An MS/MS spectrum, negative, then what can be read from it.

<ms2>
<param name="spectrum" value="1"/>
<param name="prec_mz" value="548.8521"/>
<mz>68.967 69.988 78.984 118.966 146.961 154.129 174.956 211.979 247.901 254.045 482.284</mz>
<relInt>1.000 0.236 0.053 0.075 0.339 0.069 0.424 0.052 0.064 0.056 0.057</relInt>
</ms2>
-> Likely inorganic or metal-containing ion. Confidence 0.65.
